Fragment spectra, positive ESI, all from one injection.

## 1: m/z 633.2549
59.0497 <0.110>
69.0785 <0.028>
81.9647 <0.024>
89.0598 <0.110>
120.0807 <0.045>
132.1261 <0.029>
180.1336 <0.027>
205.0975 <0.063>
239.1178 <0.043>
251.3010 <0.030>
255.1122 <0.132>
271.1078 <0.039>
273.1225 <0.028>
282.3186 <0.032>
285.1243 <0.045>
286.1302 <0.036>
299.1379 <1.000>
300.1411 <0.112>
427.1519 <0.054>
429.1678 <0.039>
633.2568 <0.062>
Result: Fragments with one fitting formula: 89.0598 C4H9O2+, 59.0497 C3H7O+. RT = 5.0 min

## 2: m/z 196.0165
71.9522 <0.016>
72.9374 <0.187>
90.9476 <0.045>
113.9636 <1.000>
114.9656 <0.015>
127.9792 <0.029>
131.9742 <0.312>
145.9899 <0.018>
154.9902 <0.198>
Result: Likely inorganic or metal-containing ion. Confidence 0.80. RT = 5.0 min

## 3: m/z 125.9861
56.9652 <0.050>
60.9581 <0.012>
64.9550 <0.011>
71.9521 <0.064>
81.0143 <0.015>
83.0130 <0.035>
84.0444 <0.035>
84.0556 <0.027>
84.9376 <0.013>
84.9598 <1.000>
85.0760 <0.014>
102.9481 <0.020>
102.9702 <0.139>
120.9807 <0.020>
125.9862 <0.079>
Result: Probably not a sample metabolite as such: calcium adduct ion, CaC3H4NO2+. Confidence 0.65. RT = 5.0 min

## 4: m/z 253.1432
55.0546 <0.083> C4H7+ (C10H14O4 lost)
57.0703 <0.253> C4H9+ (C10H12O4 lost)
67.0545 <0.253> C5H7+ (C9H14O4 lost)
69.0701 <0.243> C5H9+ (C9H12O4 lost)
71.0857 <0.214> C5H11+ (C9H10O4 lost)
76.0395 <0.109>
81.0699 <0.485> C6H9+ (C8H12O4 lost)
83.0856 <0.088> C6H11+ (C8H10O4 lost)
84.9597 <0.087>
85.0650 <0.118> C5H9O+ (C9H12O3 lost)
93.0698 <0.097> C7H9+ (C7H12O4 lost)
95.0856 <0.546> C7H11+ (C7H10O4 lost)
97.1010 <0.082> C7H13+ (C7H8O4 lost)
99.0802 <0.112> C6H11O+ (C8H10O3 lost)
105.0697 <0.075> C8H9+ (C6H12O4 lost)
107.0853 <0.185> C8H11+ (C6H10O4 lost)
109.0646 <0.113> C7H9O+ (C7H12O3 lost)
109.1009 <0.293> C8H13+ (C6H8O4 lost)
119.0852 <0.107> C9H11+ (C5H10O4 lost)
121.1011 <0.106> C9H13+ (C5H8O4 lost)
135.1170 <0.075> C10H15+ (C4H6O4 lost)
137.0967 <0.087> C9H13O+ (C5H8O3 lost)
137.1325 <0.104> C10H17+ (C4H4O4 lost)
151.0756 <0.080> C9H11O2+ (C5H10O2 lost)
193.1222 <1.000> C12H17O2+ (C2H4O2 lost)
207.1748 <0.212>
235.1684 <0.114>
253.1404 <0.153> C14H21O4+ precursor
Result: C14H21O4+; most likely C14H20O4 as [M+H]+. No structure assigned. Confidence 0.88. RT = 5.0 min

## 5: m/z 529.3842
55.0547 <0.021>
58.0656 <1.000> C3H8N+
59.0497 <0.030>
65.9574 <0.012>
81.0699 <0.078> C6H9+
83.0493 <0.022>
83.0857 <0.202> C6H11+
84.0808 <0.066> C5H10N+
86.9108 <0.014>
89.0602 <0.016>
123.1168 <0.344> C9H15+
124.1123 <0.017>
133.0863 <0.015>
140.1433 <0.563> C9H18N+
156.1380 <0.019>
342.2635 <0.222> C19H36NO4+ (C9H17NO3 lost)
482.3815 <0.155>
529.3842 <0.447> C28H53N2O7+ precursor
Result: C28H53N2O7+; most likely C28H52N2O7 as [M+H]+. No structure assigned. Confidence 0.86. RT = 5.1 min

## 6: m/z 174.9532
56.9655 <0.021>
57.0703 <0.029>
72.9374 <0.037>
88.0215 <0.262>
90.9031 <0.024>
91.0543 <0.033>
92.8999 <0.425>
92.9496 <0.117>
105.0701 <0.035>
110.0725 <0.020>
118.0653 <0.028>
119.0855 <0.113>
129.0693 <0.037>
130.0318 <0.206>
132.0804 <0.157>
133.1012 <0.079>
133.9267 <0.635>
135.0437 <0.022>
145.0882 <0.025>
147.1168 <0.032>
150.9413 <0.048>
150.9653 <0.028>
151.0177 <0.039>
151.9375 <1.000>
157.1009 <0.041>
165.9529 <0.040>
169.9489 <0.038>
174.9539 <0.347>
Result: Likely inorganic or metal-containing ion. Confidence 0.80. RT = 5.1 min

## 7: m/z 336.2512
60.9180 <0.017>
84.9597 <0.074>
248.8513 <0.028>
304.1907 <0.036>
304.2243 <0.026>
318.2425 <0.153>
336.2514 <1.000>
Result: Ion formula probably C18H35NNaO3+. A better scan would help confirm this. RT = 5.1 min

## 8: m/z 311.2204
55.0546 <0.123> C4H7+
57.0703 <0.187> C4H9+
67.0546 <0.148> C5H7+
69.0703 <0.190> C5H9+
79.0549 <0.112> C6H7+
81.0698 <0.607> C6H9+
84.9598 <0.130>
85.0649 <0.185> C5H9O+
93.0697 <0.195> C7H9+
95.0858 <0.643> C7H11+
97.0652 <0.117> C6H9O+
105.0701 <0.107> C8H9+
107.0855 <0.142> C8H11+
109.0643 <0.106> C7H9O+
109.1011 <0.436> C8H13+
113.9637 <0.126>
114.1277 <1.000>
119.0853 <0.121> C9H11+ (C9H20O4 lost)
121.1013 <0.111> C9H13+ (C9H18O4 lost)
123.1164 <0.116> C9H15+ (C9H16O4 lost)
133.1005 <0.118> C10H13+ (C8H18O4 lost)
141.9584 <0.194>
147.1172 <0.129> C11H15+ (C7H16O4 lost)
251.2006 <0.455> C16H27O2+ (C2H4O2 lost)
275.2005 <0.162> C18H27O2+ (2 H2O lost)
288.9271 <0.162>
293.2108 <0.212> C18H29O3+ (H2O lost)
311.2188 <0.331> C18H31O4+ precursor
Result: Ion formula probably C18H31O4+. A better scan would help confirm this. Confidence 0.76. RT = 5.1 min

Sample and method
Organism: Mus musculus
MS platform: Q Exactive
Study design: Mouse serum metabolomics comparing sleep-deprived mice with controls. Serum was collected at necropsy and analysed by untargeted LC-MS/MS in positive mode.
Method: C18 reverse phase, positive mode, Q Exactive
Treatment: sleep deprivation
Extract: methanol-water (4:1)
Material: serum
Strain: C57BL/6N
Project: ONR Primary - plasma
Tags: sleep, GNPS, plasma, metabolomics
